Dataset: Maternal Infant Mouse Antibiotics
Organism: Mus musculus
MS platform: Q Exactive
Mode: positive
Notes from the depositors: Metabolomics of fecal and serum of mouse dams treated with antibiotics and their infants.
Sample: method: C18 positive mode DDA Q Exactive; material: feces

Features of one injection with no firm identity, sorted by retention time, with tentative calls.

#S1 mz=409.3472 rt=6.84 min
69.0702 20 C5H9+
81.0701 20 C6H9+
89.0598 88
95.0857 34 C7H11+
107.0856 17 C8H11+
109.1014 35 C8H13+
119.0856 17 C9H11+
121.1013 22
123.1169 15 C9H15+
133.0861 37
133.1012 16 C10H13+
135.1170 17 C10H15+
147.1169 13 C11H15+
149.1327 16 C11H17+
189.1638 18 C14H21+
195.1228 100
203.1799 14 C15H23+
409.3466 27 C29H45O+ precursor
ID: Tentative composition C29H45O+. Another ion of the same compound would help confirm this.

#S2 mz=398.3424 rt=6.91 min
60.0449 15 C2H6NO+
67.0546 12 C5H7+
69.0703 16 C5H9+
71.0858 20 C5H11+
81.0701 20 C6H9+
83.0857 10 C6H11+
88.1122 58 C5H14N+
91.0544 10 C7H7+
93.0699 17 C7H9+
95.0855 20 C7H11+
105.0699 13 C8H9+
107.0856 14 C8H11+
109.1013 11 C8H13+
119.0857 14 C9H11+
131.0858 12 C10H11+
144.0809 100 C10H10N+
145.1010 15 C11H13+
342.2428 12
ID: Likely amylamine-C22:6, CCC=CCC=CCC=CCC=CCC=CCC=CCCC(=O)NCCCCC or a close isomer (C27H43NO, [M+H]+).
Structure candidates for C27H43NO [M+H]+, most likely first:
- amylamine-C22:6, CCC=CCC=CCC=CCC=CCC=CCC=CCCC(=O)NCCCCC (0.26)
- not listed (0.74)

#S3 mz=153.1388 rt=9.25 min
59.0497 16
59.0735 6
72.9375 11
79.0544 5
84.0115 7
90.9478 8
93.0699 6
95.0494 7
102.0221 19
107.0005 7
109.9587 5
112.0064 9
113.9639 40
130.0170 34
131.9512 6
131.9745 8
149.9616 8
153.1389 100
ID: Tentative composition C9H17N2+. Another ion of the same compound would help confirm this. Much of the strong signal is not assigned to this ion.

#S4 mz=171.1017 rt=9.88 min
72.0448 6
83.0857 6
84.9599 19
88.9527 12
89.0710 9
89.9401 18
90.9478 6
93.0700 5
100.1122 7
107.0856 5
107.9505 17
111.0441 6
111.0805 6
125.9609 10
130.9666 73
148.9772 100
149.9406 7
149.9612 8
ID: Likely formula C9H14O3 ([M+H]+, ion C9H15O3+). Much of the strong signal is not assigned to this ion.
